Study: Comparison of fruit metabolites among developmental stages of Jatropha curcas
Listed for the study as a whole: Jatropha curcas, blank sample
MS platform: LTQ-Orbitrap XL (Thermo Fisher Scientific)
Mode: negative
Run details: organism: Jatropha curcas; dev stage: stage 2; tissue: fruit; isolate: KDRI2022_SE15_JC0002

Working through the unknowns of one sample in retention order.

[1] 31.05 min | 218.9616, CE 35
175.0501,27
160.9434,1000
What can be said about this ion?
Tentative composition C8H5Cl2O3-. A better scan would help confirm this. Some main peaks are unassigned, so the spectrum may be mixed.

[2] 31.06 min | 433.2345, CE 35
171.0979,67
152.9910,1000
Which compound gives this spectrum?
Likely the lipid LPA 18:2 (C21H39O7P, [M-H]-).

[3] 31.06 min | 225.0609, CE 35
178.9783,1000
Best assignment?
Tentative composition C7H13O8-. A better scan would help confirm this. Some main peaks are unassigned, so the spectrum may be mixed.

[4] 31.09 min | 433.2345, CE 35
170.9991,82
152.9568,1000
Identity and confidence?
Tentative composition C21H38O7P-. A better scan would help confirm this. Some main peaks are unassigned, so the spectrum may be mixed.

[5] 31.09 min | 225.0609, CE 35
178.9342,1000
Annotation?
Tentative composition C7H13O8-. Another ion of the same compound would help confirm this. Some main peaks are unassigned, so the spectrum may be mixed.

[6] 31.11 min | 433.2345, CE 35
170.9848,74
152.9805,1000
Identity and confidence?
Tentative composition C21H38O7P-. A better scan would help confirm this. Some main peaks are unassigned, so the spectrum may be mixed.

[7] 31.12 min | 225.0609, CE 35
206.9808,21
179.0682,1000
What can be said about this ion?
Tentative composition C7H13O8-. Another ion of the same compound would help confirm this. Some main peaks are unassigned, so the spectrum may be mixed.

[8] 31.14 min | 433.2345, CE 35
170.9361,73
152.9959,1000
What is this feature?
Likely the lipid LPA 18:2 (C21H39O7P, [M-H]-).
Annotated peaks: 152.9959 = C3H6O5P-

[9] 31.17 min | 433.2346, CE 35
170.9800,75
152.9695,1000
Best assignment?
Tentative composition C21H38O7P-. A better scan would help confirm this. Some main peaks are unassigned, so the spectrum may be mixed.

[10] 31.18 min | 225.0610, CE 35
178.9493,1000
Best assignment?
Tentative composition C7H13O8-. Another ion of the same compound would help confirm this. Some main peaks are unassigned, so the spectrum may be mixed.

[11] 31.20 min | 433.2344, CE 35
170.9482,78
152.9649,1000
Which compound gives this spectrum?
Tentative composition C21H38O7P-. A better scan would help confirm this. Some main peaks are unassigned, so the spectrum may be mixed.

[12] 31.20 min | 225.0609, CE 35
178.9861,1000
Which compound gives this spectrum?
Tentative composition C7H13O8-. Another ion of the same compound would help confirm this. Some main peaks are unassigned, so the spectrum may be mixed.

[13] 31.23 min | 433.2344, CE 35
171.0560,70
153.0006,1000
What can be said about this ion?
Tentative composition C21H38O7P-. A better scan would help confirm this. Some main peaks are unassigned, so the spectrum may be mixed.

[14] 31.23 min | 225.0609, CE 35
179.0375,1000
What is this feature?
Tentative composition C7H13O8-. Another ion of the same compound would help confirm this. Some main peaks are unassigned, so the spectrum may be mixed.

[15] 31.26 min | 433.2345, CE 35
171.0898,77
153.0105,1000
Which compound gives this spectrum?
A weak lead: LPA 18:2, C21H39O7P, [M-H]-. A better scan would help confirm this.
